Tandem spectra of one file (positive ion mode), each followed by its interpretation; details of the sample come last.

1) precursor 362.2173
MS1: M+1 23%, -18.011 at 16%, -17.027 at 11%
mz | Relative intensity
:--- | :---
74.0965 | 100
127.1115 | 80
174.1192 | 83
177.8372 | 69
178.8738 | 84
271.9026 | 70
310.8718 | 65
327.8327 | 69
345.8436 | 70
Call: Ion formula C17H32NO7+; adduct and structure open. A better scan would help confirm this. Much of the strong signal is not assigned to this ion. RT 17.9 min. CE 30.

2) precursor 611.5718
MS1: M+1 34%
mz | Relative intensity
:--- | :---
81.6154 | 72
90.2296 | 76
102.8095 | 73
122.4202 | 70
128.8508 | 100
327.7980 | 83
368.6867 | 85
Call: Ion formula C37H75N2O4+; adduct and structure open. This ion alone may not settle the call. Much of the strong signal is not assigned to this ion. RT 17.9 min. CE 30.

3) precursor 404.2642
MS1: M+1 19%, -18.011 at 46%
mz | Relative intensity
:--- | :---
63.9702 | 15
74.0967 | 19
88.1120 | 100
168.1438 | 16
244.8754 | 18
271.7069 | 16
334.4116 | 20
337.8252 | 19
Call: Best ion formula, uncertain: C20H38NO7+. This ion alone may not settle the call. RT 17.9 min. CE 30.
Annotated peaks: 74.0967: C4H12N+; 88.1120: C5H14N+

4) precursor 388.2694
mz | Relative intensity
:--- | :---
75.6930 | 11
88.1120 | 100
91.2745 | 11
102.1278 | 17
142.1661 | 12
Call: Best ion formula, uncertain: C20H38NO6+. A better scan would help confirm this. The spectrum may be mixed. RT 17.9 min. CE 30.
Annotated peaks: 88.1120: C5H14N+; 102.1278: C6H16N+

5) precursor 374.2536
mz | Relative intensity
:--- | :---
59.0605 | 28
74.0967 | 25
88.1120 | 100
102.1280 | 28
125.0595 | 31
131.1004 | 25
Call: Best ion formula, uncertain: C19H36NO6+. A better scan would help confirm this. The spectrum may be mixed. RT 17.9 min. CE 30.
Annotated peaks: 74.0967: C4H12N+; 88.1120: C5H14N+; 102.1280: C6H16N+; 125.0595: C7H9O2+

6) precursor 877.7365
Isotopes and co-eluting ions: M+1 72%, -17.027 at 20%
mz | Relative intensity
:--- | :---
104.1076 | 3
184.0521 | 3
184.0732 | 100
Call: Best ion formula, uncertain: C49H102N2O8P+. RT 17.9 min. CE 30.
Annotated peaks: 184.0732: C5H15NO4P+

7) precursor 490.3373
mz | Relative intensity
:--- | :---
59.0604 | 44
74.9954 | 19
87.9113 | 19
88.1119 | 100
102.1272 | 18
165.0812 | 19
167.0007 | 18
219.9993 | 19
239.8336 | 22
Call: Small ions: 102.1272 C6H16N+, 88.1119 C5H14N+, 59.0604 C2H7N2+. The spectrum may be mixed. RT 17.9 min. CE 30.

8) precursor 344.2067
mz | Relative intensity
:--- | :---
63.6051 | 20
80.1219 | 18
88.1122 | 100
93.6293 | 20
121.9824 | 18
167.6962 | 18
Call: Best ion formula, uncertain: C17H30NO6+. This ion alone may not settle the call. The spectrum may be mixed. RT 17.9 min. CE 30.
Annotated peaks: 88.1122: C5H14N+

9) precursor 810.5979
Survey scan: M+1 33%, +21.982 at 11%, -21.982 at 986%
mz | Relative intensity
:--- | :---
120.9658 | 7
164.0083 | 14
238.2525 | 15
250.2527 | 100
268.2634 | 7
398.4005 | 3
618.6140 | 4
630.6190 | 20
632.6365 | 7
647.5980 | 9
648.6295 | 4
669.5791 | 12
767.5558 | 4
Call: A weak lead: PE 39:1, C44H86NO8P, [M+Na]+. This ion alone may not settle the call. RT 17.9 min. CE 30.
Annotated peaks: 164.0083: C2H8NNaO4P+; 238.2525: C16H32N+; 250.2527: C17H32N+; 268.2634: C17H34NO+; 618.6140: C39H81NNaO2+ loss of C5H5O6P; 647.5980: C42H79O4+ loss of C2H7NNaO4P; 669.5791: C42H78NaO4+ loss of C2H8NO4P; 767.5558: C42H81NaO8P+ loss of C2H5N

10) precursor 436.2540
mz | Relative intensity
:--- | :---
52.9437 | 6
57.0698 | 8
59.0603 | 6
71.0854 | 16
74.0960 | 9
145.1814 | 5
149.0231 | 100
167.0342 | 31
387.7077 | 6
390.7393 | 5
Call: Small ions: 74.0960 C4H12N+, 71.0854 C5H11+, 59.0603 C2H7N2+, 57.0698 C4H9+. The spectrum may be mixed. RT 17.9 min. CE 30.

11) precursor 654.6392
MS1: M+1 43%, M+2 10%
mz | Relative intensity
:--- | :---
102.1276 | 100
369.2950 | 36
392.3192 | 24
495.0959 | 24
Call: Best ion formula, uncertain: C41H84NO4+. RT 17.9 min. CE 30.

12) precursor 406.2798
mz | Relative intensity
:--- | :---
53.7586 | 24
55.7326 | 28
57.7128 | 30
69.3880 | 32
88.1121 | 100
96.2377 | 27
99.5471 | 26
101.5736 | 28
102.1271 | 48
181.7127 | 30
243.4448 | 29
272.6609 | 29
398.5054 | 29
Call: Best ion formula, uncertain: C20H40NO7+. A better scan would help confirm this. Much of the strong signal is not assigned to this ion. The spectrum may be mixed. RT 17.9 min. CE 30.

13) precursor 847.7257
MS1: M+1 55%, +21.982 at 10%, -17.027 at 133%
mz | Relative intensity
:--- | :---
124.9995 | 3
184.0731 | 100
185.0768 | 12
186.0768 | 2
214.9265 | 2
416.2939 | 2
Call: Best ion formula, uncertain: C48H100N2O7P+. RT 17.9 min. CE 30.
Annotated peaks: 184.0731: C5H15NO4P+

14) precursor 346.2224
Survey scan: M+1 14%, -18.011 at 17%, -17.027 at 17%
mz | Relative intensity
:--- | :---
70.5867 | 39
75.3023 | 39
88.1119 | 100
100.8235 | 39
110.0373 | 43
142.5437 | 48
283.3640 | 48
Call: Ion formula C17H32NO6+; adduct and structure open. A better scan would help confirm this. Much of the strong signal is not assigned to this ion. RT 17.9 min. CE 30.

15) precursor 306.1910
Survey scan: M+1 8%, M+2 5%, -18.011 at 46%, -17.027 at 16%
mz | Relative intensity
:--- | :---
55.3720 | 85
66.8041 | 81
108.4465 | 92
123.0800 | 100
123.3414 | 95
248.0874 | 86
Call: Best ion formula, uncertain: C14H28NO6+. This ion alone may not settle the call. Much of the strong signal is not assigned to this ion. RT 17.9 min. CE 30.

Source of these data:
Organism: Caenorhabditis elegans
Instrument: Thermo Orbitrap ID-X Tribrid
Sample metadata: genotype: osm-8(dr170) mutant; medium: NGM plates with OP50, 51 mM NaCl; time: day 1 adult; material: whole worms (day 1 adults); method: positive mode lipidomics, C18; chromatography: Reversed phase; Thermo Accucore Vanquish C18+ UHPLC (100 x 2.1mm, 1.5um)
Project: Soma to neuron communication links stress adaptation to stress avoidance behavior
